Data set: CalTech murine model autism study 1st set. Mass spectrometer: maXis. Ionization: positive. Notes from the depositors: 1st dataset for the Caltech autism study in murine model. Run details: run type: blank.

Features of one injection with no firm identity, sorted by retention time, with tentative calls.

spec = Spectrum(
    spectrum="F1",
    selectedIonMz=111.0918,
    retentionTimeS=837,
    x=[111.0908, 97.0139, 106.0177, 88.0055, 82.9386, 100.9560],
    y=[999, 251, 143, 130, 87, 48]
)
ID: Ion formula probably C6H11N2+.

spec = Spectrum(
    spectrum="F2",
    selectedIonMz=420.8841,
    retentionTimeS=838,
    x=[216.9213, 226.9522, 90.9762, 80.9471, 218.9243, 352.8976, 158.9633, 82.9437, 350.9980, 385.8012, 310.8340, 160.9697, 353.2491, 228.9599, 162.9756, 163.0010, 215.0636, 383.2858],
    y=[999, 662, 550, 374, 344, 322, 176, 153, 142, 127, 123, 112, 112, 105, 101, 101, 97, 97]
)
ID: Likely inorganic or metal-containing ion. This scan alone may not settle the call.

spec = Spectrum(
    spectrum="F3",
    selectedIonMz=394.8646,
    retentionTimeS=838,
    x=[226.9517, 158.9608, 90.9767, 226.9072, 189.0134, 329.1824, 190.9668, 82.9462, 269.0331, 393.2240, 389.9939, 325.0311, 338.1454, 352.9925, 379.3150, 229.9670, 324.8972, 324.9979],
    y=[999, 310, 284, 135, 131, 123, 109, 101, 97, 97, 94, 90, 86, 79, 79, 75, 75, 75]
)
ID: Likely inorganic or metal-containing ion. This scan alone may not settle the call.

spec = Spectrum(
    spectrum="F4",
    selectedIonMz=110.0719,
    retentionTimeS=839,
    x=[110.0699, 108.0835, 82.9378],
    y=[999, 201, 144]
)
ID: Ion formula probably C5H8N3+. This scan alone may not settle the call.

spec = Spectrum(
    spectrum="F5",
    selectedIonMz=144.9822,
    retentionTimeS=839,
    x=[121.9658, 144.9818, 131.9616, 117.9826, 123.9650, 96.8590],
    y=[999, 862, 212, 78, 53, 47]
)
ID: Likely inorganic or metal-containing ion.

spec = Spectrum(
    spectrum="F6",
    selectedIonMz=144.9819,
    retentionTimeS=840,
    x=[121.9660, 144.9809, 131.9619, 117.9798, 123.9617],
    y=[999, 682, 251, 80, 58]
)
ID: Likely inorganic or metal-containing ion.

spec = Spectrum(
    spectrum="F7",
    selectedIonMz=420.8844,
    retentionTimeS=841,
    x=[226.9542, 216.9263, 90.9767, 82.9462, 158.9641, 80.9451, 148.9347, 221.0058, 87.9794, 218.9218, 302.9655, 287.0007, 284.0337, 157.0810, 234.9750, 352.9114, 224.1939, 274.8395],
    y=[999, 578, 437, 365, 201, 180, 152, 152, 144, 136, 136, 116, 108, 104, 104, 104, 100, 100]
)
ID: Likely inorganic or metal-containing ion. This scan alone may not settle the call.

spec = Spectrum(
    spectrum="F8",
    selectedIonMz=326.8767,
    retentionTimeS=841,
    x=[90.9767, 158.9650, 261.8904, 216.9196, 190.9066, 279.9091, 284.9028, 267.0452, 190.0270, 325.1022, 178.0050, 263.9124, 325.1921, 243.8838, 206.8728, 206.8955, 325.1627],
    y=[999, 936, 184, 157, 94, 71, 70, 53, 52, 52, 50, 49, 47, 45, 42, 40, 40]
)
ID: Likely salt cluster ion: C2H4O4Cl2F3Na3K+.

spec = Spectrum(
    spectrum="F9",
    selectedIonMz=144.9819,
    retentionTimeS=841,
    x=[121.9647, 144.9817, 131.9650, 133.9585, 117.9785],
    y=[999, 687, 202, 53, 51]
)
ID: Likely inorganic or metal-containing ion.

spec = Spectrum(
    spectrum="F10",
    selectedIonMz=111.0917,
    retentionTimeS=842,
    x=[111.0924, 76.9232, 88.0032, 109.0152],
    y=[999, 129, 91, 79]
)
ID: Ion formula probably C6H11N2+.

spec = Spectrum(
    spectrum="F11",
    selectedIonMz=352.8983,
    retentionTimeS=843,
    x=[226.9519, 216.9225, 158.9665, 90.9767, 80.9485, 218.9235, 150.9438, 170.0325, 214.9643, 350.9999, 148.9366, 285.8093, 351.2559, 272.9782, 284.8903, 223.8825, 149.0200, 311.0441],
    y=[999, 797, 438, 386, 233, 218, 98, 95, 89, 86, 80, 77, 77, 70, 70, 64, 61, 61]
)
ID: Likely inorganic or metal-containing ion.

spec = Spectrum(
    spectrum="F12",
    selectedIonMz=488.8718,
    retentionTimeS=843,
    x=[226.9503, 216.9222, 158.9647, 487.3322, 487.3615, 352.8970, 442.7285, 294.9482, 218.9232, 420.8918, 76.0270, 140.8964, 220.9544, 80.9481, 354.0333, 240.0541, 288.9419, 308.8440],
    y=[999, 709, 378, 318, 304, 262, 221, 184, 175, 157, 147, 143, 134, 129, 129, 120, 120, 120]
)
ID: Likely inorganic or metal-containing ion. This scan alone may not settle the call.

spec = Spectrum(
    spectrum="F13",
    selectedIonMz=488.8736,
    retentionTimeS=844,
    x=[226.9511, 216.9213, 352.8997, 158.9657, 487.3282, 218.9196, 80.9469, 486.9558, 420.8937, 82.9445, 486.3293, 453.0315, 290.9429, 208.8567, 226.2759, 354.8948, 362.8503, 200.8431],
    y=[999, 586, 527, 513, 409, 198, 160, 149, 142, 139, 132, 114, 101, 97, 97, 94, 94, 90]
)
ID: Likely inorganic or metal-containing ion. This scan alone may not settle the call.

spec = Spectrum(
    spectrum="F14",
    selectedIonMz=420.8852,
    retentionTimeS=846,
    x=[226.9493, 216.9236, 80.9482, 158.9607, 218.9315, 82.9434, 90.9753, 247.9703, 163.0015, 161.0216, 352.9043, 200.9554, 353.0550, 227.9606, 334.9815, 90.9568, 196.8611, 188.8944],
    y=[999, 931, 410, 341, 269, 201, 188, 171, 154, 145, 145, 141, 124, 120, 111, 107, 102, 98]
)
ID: Likely inorganic or metal-containing ion. This scan alone may not settle the call.

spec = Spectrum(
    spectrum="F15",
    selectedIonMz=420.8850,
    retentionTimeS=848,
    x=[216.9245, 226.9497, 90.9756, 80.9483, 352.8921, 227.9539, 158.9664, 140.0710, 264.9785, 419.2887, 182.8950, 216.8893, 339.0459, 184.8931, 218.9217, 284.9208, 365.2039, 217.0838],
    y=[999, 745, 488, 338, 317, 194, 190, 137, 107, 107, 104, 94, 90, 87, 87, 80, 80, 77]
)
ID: Likely inorganic or metal-containing ion. This scan alone may not settle the call.

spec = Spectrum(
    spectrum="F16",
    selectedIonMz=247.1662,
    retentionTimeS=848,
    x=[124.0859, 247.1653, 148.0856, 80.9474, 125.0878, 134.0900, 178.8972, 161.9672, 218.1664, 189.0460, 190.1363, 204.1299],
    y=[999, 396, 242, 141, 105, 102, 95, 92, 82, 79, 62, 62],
    assignment=["C6H10N3+", "C12H19N6+ precursor", "C8H10N3+ loss of C4H9N3", "", "", "", "", "", "", "", "", ""]
)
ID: Ion formula probably C12H19N6+. This scan alone may not settle the call.

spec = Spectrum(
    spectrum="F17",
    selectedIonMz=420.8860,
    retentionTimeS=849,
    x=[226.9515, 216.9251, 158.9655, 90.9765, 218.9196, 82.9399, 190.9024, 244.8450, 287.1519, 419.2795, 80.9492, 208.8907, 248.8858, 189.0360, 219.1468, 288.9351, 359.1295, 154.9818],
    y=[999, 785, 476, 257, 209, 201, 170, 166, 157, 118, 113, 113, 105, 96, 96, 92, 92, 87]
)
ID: Likely inorganic or metal-containing ion. This scan alone may not settle the call.

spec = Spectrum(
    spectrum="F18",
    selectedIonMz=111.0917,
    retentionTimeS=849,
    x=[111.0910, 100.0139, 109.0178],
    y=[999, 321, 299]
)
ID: Ion formula probably C6H11N2+. This scan alone may not settle the call.

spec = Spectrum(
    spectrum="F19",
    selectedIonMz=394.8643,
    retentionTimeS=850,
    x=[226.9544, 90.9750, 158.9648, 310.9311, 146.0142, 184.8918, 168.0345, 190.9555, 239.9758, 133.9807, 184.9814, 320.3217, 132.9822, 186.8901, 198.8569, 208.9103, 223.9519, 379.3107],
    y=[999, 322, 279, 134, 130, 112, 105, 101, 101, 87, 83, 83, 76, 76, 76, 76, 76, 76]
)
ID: Likely inorganic or metal-containing ion. This scan alone may not settle the call.

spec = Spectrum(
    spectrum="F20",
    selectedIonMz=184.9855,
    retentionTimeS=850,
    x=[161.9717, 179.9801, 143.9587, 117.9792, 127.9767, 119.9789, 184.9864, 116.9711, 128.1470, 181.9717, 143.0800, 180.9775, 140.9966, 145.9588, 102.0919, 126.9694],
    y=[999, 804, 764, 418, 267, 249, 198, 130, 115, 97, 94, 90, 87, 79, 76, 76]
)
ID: Likely inorganic or metal-containing ion.

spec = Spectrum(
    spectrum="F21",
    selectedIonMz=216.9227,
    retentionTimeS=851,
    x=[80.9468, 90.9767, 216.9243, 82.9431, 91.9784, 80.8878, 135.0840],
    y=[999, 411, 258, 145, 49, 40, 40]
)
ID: Likely salt cluster ion: C2O2ClF3Na3+.

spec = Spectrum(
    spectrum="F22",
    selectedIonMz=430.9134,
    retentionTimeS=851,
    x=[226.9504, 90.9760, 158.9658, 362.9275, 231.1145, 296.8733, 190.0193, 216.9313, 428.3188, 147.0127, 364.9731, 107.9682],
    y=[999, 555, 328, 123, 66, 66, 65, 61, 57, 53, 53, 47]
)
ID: Likely inorganic or metal-containing ion.

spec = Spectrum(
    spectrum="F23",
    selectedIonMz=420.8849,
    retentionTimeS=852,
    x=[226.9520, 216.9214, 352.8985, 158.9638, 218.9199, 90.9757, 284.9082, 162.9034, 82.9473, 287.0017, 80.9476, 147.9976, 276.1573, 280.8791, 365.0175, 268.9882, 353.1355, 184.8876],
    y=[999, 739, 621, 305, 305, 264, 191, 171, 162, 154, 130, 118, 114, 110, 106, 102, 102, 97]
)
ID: Likely inorganic or metal-containing ion. This scan alone may not settle the call.

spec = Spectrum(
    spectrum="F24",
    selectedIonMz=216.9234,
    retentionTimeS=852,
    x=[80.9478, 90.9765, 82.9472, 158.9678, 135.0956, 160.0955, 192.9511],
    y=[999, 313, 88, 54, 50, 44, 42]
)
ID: Likely salt cluster ion: C2O2ClF3Na3+.

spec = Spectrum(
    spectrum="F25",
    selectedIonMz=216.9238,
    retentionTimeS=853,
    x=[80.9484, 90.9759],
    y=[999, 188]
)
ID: Likely salt cluster ion: C2H2O4ClNa4+.
